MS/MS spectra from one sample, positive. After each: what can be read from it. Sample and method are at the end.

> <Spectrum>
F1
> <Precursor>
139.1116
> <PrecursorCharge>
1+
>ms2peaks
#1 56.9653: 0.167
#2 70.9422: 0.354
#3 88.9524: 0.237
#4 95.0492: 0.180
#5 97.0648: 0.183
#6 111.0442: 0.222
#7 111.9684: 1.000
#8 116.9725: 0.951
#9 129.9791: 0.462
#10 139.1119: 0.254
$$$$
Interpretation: Composition C9H15O+; not identified further. Some main peaks are unassigned, so the spectrum may be mixed. Retention 517 s.

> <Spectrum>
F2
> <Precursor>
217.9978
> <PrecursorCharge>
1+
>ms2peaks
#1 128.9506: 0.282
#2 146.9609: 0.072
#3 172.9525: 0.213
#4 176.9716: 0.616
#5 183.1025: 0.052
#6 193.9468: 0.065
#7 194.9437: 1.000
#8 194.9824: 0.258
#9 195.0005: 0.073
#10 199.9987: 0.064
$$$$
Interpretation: Reads as inorganic or metal-containing ion. Estimated probability 0.80. Retention 496 s.

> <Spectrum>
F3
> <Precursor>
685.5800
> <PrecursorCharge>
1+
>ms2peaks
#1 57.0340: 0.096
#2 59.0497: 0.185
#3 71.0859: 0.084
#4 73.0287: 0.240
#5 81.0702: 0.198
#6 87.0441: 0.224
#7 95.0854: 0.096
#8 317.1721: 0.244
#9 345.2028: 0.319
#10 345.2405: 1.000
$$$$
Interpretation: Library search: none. Formula: undetermined. By mass alone: 95.0854 C7H11+, 87.0441 C4H7O2+, 81.0702 C6H9+, 73.0287 C3H5O2+, 71.0859 C5H11+, 59.0497 C3H7O+, 57.0340 C3H5O+. Retention 455 s.

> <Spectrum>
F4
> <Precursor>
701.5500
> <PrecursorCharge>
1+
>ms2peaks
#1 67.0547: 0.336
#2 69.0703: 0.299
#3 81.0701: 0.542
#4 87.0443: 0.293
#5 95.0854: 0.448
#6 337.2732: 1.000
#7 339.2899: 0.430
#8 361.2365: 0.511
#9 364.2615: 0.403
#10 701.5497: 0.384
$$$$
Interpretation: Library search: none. Ranked ion formulas (unconfirmed): C47H73O4+ 0.27. By mass alone: 95.0854 C7H11+, 87.0443 C4H7O2+, 81.0701 C6H9+, 69.0703 C5H9+, 67.0547 C5H7+. Retention 458 s.

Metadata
Sample origin: Homo sapiens
Acquired on: Q Exactive
Preparation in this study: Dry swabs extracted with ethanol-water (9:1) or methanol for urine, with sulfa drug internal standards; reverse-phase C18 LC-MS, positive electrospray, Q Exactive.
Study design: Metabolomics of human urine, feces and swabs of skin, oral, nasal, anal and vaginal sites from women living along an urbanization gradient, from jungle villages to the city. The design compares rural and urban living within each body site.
Sample: extract: ethanol-water (9:1); clinical group: healthy; method: C18 positive ESI, Q Exactive; material: nasal cavity
Title: Amerindians UrbanizationGradient
Repository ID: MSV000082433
